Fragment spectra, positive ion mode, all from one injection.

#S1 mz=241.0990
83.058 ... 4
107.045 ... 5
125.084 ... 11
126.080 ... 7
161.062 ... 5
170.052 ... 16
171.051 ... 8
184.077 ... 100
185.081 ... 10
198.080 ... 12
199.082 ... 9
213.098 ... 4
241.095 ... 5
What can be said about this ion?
Tentative composition C9H18N2NaO2S+. RT 2.8 min.
Assigned peaks: 83.058 = C2H8N2Na+ | 184.077 = C7H15NNaOS+ (C2H3NO lost)

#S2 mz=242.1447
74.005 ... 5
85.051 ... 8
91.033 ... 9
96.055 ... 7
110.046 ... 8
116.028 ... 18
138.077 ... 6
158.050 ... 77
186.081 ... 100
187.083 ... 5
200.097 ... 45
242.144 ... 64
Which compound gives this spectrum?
Tentatively Terbutryn, CCNc1nc(NC(C)(C)C)nc(SC)n1 (C10H19N5S, [M+H]+). RT 3.9 min.
Assigned peaks: 91.033 = C2H7N2S+ | 96.055 = C4H6N3+ | 116.028 = C3H6N3S+ | 186.081 = C6H12N5S+ (C4H8 lost) | 200.097 = C7H14N5S+ (C3H6 lost) | 242.144 = C10H20N5S+ precursor
Candidates for C10H19N5S [M+H]+, with the chance of each: 0.69 Terbutryn, CCNc1nc(NC(C)(C)C)nc(SC)n1 | 0.19 Prometryn, CSc1nc(NC(C)C)nc(NC(C)C)n1 | 0.12 other

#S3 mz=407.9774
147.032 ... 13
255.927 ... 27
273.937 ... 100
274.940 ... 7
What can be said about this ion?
Reads as inorganic or metal-containing ion. RT 3.8 min.

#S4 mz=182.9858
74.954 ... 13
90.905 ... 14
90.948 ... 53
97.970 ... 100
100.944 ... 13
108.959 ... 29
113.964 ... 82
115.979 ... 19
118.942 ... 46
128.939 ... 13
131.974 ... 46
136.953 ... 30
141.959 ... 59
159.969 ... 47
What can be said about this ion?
Reads as inorganic or metal-containing ion. RT 0.9 min.

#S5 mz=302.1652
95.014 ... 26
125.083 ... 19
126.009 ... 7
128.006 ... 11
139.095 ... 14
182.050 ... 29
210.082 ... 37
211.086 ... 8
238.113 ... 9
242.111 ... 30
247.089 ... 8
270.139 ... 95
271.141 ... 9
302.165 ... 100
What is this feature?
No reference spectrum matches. Formula: undetermined. Neutral losses: CH4O to 270.139. Fragments with one fitting formula: 125.083 C5H9N4+. RT 2.6 min.

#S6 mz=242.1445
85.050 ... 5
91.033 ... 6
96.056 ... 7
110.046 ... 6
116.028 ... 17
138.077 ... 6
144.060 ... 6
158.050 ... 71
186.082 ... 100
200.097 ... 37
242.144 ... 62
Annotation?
Tentatively Terbutryn, CCNc1nc(NC(C)(C)C)nc(SC)n1 (C10H19N5S, [M+H]+). Class: Triazines. RT 3.4 min.
Assigned peaks: 91.033 = C2H7N2S+ | 96.056 = C4H6N3+ | 116.028 = C3H6N3S+ | 138.077 = C5H8N5+ | 144.060 = C5H10N3S+ (C5H10N2 lost) | 186.082 = C6H12N5S+ (C4H8 lost) | 200.097 = C7H14N5S+ (C3H6 lost) | 242.144 = C10H20N5S+ precursor
Candidates for C10H19N5S [M+H]+, with the chance of each: 0.69 Terbutryn, CCNc1nc(NC(C)(C)C)nc(SC)n1 | 0.19 Prometryn, CSc1nc(NC(C)C)nc(NC(C)C)n1 | 0.12 other

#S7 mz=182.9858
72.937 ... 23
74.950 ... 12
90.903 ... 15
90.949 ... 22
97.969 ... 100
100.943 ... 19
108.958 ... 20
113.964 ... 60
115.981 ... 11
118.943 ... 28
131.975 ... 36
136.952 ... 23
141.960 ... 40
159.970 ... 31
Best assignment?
Reads as inorganic or metal-containing ion. RT 1.4 min.

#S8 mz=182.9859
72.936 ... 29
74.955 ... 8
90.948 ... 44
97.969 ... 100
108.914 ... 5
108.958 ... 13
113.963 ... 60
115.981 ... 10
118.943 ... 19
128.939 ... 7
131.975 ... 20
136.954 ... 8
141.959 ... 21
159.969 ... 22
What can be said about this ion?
Reads as inorganic or metal-containing ion. RT 0.7 min.

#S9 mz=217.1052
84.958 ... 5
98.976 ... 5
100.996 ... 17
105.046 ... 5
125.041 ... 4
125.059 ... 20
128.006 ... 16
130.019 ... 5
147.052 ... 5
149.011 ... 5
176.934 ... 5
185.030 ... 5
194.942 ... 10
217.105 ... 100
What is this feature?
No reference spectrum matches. Formula: undetermined. Fragments with one fitting formula: 105.046 C6H5N2+. RT 0.9 min.

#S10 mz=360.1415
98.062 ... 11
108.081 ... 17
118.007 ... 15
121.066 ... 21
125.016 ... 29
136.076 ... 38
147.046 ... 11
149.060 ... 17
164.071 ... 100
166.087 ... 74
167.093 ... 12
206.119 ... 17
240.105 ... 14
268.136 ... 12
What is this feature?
C17H27ClNO3S+; most likely C17H26ClNO3S as [M+H]+. No structure assigned. RT 3.9 min.
Assigned peaks: 108.081 = C7H10N+ | 118.007 = C4H5ClNO+ | 121.066 = C8H9O+ | 125.016 = C7H6Cl+ | 136.076 = C8H10NO+ | 149.060 = C9H9O2+ | 164.071 = C9H10NO2+ | 166.087 = C9H12NO2+ | 240.105 = C12H18NO2S+
Candidates for C17H26ClNO3S [M+H]+, with the chance of each: 0.50 Clethodim, CCSC(C)CC1CC(=O)C(C(CC)=NOCC=CCl)=C(O)C1 | 0.05 CCSC(C)CC1CC(=O)C(C(CC)=NOC(C)=CCl)=C(O)C1 | 0.05 CCSC(C)CC1C=C(O)C(CC(C)=NOCC=CCl)C(=O)C1 | 0.40 other

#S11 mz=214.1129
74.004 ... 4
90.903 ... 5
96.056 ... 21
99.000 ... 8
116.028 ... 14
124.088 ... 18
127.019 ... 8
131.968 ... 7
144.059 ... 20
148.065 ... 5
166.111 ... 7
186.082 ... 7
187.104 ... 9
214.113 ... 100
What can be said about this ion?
Tentatively Simetryn, CCNc1nc(NCC)nc(SC)n1 (C8H15N5S, [M+H]+). The call may need more than this one scan. RT 1.8 min.
Assigned peaks: 96.056 = C4H6N3+ | 116.028 = C3H6N3S+ (C5H10N2 lost) | 124.088 = C6H10N3+ (C2H6N2S lost) | 127.019 = C4H5N3S+• | 144.059 = C5H10N3S+ (C3H6N2 lost) | 186.082 = C6H12N5S+ (C2H4 lost) | 214.113 = C8H16N5S+ precursor
Candidates for C8H15N5S [M+H]+, with the chance of each: 0.54 Simetryn, CCNc1nc(NCC)nc(SC)n1 | 0.46 other

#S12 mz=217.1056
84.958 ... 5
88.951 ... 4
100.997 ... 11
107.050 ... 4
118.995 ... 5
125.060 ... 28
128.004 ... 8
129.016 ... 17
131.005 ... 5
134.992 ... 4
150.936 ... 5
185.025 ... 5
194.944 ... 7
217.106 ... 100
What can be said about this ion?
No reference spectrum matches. Formula: undetermined. Fragments with one fitting formula: 125.060 C7H9O2+. RT 1.1 min.

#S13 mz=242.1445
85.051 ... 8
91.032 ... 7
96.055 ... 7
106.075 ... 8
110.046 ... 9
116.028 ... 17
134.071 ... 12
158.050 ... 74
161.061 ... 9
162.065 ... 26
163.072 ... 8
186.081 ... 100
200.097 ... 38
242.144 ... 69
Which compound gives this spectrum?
Tentatively Terbutryn, CCNc1nc(NC(C)(C)C)nc(SC)n1 (C10H19N5S, [M+H]+). Class: Triazines. RT 3.6 min.
Assigned peaks: 91.032 = C2H7N2S+ | 96.055 = C4H6N3+ | 116.028 = C3H6N3S+ | 186.081 = C6H12N5S+ (C4H8 lost) | 200.097 = C7H14N5S+ (C3H6 lost) | 242.144 = C10H20N5S+ precursor
Candidates for C10H19N5S [M+H]+, with the chance of each: 0.66 Terbutryn, CCNc1nc(NC(C)(C)C)nc(SC)n1 | 0.19 Prometryn, CSc1nc(NC(C)C)nc(NC(C)C)n1 | 0.15 other

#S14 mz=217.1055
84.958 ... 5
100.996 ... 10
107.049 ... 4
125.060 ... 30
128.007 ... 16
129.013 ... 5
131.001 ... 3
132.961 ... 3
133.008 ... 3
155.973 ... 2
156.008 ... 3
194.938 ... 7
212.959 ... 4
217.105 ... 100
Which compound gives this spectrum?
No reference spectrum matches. Formula: undetermined. Fragments with one fitting formula: 125.060 C7H9O2+. RT 0.6 min.

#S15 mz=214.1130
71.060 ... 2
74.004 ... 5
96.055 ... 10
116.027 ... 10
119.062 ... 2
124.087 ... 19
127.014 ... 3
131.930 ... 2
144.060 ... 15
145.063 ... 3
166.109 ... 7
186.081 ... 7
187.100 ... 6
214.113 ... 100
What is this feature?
Likely Simetryn, CCNc1nc(NCC)nc(SC)n1 (C8H15N5S, [M+H]+). Class: Triazines. RT 1.9 min.
Assigned peaks: 71.060 = C3H7N2+ | 96.055 = C4H6N3+ | 119.062 = C7H7N2+ (CH9N3S lost) | 124.087 = C6H10N3+ (C2H6N2S lost) | 144.060 = C5H10N3S+ (C3H6N2 lost) | 166.109 = C7H12N5+ (CH4S lost) | 186.081 = C6H12N5S+ (C2H4 lost) | 214.113 = C8H16N5S+ precursor
Candidates for C8H15N5S [M+H]+, with the chance of each: 0.89 Simetryn, CCNc1nc(NCC)nc(SC)n1 | 0.11 other

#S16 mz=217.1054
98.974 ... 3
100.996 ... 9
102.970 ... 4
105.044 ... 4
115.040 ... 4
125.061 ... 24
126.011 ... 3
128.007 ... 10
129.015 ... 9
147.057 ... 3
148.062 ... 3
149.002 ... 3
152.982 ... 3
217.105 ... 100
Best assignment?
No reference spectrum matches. Formula: undetermined. RT 1.6 min.

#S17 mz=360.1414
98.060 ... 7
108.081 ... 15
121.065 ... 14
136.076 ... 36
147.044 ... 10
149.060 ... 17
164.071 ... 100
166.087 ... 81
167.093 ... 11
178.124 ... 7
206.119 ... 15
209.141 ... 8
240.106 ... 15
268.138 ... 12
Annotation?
C17H27ClNO3S+; most likely C17H26ClNO3S as [M+H]+. No structure assigned. RT 4.0 min.
Assigned peaks: 98.060 = C5H8NO+ | 108.081 = C7H10N+ | 121.065 = C8H9O+ | 136.076 = C8H10NO+ | 147.044 = C9H7O2+ | 149.060 = C9H9O2+ | 164.071 = C9H10NO2+ | 166.087 = C9H12NO2+ | 178.124 = C11H16NO+ | 206.119 = C12H16NO2+ | 240.106 = C12H18NO2S+ | 268.138 = C14H22NO2S+ (C3H5ClO lost)
Candidates for C17H26ClNO3S [M+H]+, with the chance of each: 0.50 Clethodim, CCSC(C)CC1CC(=O)C(C(CC)=NOCC=CCl)=C(O)C1 | 0.05 CCSC(C)CC1CC(=O)C(C(CC)=NOC(C)=CCl)=C(O)C1 | 0.05 CCSC(C)CC1C=C(O)C(CC(C)=NOCC=CCl)C(=O)C1 | 0.40 other

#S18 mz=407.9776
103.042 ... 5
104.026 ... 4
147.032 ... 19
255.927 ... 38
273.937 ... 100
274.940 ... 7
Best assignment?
Reads as inorganic or metal-containing ion. RT 3.8 min.

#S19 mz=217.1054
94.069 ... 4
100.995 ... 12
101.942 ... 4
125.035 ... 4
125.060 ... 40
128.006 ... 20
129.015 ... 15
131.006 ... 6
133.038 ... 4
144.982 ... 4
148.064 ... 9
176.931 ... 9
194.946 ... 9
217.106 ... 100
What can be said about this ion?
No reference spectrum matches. Formula: undetermined. RT 0.5 min.

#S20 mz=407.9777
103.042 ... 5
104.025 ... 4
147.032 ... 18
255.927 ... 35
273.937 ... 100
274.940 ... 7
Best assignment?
Reads as inorganic or metal-containing ion. RT 3.8 min.

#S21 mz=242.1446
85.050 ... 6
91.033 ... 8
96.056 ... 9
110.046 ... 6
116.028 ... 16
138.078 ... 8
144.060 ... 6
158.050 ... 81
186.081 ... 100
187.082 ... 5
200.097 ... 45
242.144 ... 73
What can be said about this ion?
Tentatively Terbutryn, CCNc1nc(NC(C)(C)C)nc(SC)n1 (C10H19N5S, [M+H]+). Class: Triazines. RT 3.9 min.
Assigned peaks: 91.033 = C2H7N2S+ | 96.056 = C4H6N3+ | 116.028 = C3H6N3S+ | 138.078 = C5H8N5+ | 144.060 = C5H10N3S+ (C5H10N2 lost) | 186.081 = C6H12N5S+ (C4H8 lost) | 200.097 = C7H14N5S+ (C3H6 lost) | 242.144 = C10H20N5S+ precursor
Candidates for C10H19N5S [M+H]+, with the chance of each: 0.69 Terbutryn, CCNc1nc(NC(C)(C)C)nc(SC)n1 | 0.19 Prometryn, CSc1nc(NC(C)C)nc(NC(C)C)n1 | 0.12 other

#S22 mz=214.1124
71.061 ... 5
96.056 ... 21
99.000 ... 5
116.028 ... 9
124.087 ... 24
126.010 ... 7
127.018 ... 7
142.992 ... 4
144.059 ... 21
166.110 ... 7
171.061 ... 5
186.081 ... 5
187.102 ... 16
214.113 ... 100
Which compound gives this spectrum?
Tentative composition C8H16N5S+. The call may need more than this one scan. RT 1.8 min.
Assigned peaks: 71.061 = C3H7N2+ | 96.056 = C4H6N3+ | 116.028 = C3H6N3S+ (C5H10N2 lost) | 124.087 = C6H10N3+ (C2H6N2S lost) | 144.059 = C5H10N3S+ (C3H6N2 lost) | 186.081 = C6H12N5S+ (C2H4 lost) | 187.102 = C7H15N4S+ (HCN lost) | 214.113 = C8H16N5S+ precursor
Candidates for C8H15N5S [M+H]+, with the chance of each: 0.50 Simetryn, CCNc1nc(NCC)nc(SC)n1 | 0.50 other

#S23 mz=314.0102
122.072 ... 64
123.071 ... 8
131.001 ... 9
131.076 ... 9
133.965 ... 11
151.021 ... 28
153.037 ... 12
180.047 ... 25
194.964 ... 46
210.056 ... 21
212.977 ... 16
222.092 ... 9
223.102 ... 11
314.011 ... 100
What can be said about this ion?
Likely Thiamethoxam, CN1COCN(Cc2cnc(Cl)s2)C1=N[N+](=O)[O-] (C8H10ClN5O3S, [M+Na]+). Class: Azoles. RT 2.1 min.
Assigned peaks: 122.072 = C6H8N3+ | 131.001 = C4H4ClN2O+ | 133.965 = C3HClNO3+ | 180.047 = C7H8N4S+• | 212.977 = C7H4ClN3OS+• | 314.011 = C8H10ClN5NaO3S+ precursor
Candidates for C8H10ClN5O3S [M+Na]+, with the chance of each: 0.81 Thiamethoxam, CN1COCN(Cc2cnc(Cl)s2)C1=N[N+](=O)[O-] | 0.19 other

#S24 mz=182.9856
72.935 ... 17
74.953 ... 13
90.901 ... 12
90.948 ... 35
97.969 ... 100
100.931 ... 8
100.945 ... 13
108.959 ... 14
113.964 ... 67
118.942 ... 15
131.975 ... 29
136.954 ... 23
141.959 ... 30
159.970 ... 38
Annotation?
Reads as inorganic or metal-containing ion. RT 0.9 min.

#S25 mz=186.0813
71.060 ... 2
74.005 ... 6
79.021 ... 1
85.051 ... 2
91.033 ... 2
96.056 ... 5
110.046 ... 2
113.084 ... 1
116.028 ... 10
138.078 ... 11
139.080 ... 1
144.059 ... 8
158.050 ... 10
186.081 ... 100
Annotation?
Tentatively 2-N-ethyl-6-methylsulfanyl-1,3,5-triazine-2,4-diamine, CCNc1nc(N)nc(SC)n1 (C6H11N5S, [M+H]+). Class: Triazines. RT 2.9 min.
Assigned peaks: 71.060 = C3H7N2+ | 74.005 = C2H4NS+ | 91.033 = C2H7N2S+ (C4H5N3 lost) | 96.056 = C4H6N3+ (C2H6N2S lost) | 116.028 = C3H6N3S+ (C3H6N2 lost) | 138.078 = C5H8N5+ (CH4S lost) | 144.059 = C5H10N3S+ (CH2N2 lost) | 186.081 = C6H12N5S+ precursor
Candidates for C6H11N5S [M+H]+, with the chance of each: 0.65 2-N-ethyl-6-methylsulfanyl-1,3,5-triazine-2,4-diamine, CCNc1nc(N)nc(SC)n1 | 0.35 other

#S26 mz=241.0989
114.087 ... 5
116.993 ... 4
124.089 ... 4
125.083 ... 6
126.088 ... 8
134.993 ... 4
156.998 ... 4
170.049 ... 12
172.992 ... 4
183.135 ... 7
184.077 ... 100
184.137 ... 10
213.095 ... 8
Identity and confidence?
Composition C9H18N2NaO2S+; not identified further. This scan alone may not settle the call. RT 2.7 min.
Assigned peaks: 184.077 = C7H15NNaOS+ (C2H3NO lost)

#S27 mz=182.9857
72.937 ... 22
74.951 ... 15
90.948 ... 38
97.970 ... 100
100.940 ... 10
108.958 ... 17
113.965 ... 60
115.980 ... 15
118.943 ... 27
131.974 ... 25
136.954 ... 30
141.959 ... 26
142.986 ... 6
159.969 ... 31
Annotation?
Reads as inorganic or metal-containing ion. RT 1.2 min.

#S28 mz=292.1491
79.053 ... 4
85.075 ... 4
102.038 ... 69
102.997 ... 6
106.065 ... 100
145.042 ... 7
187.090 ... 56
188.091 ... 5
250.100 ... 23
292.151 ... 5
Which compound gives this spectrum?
Likely CC(C)N=C1SCN(c2ccccc2)C(=O)N1C(C)C (C15H21N3OS, [M+H]+). RT 3.1 min.
Assigned peaks: 102.038 = C4H8NS+ | 102.997 = C2H3N2OS+ | 106.065 = C7H8N+ | 187.090 = C8H15N2OS+ | 292.151 = C15H22N3OS+ precursor
Candidates for C15H21N3OS [M+H]+, with the chance of each: 0.74 CC(C)N=C1SCN(c2ccccc2)C(=O)N1C(C)C | 0.26 other

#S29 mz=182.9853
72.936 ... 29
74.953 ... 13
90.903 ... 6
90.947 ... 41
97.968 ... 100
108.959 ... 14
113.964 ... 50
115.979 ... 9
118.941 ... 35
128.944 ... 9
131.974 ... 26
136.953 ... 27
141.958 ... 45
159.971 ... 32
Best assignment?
Reads as inorganic or metal-containing ion. RT 1.5 min.

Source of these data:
Instrument: maXis
Run type: standard
Material: pesticide standard mix 5
Method: LC-MS/MS, qTOF maXis II HD
Study: Pesticide standards on the qTOF Maxis II HD in positive and negative ionisation mode. Collected for the EU project 3D-Plant2Cells
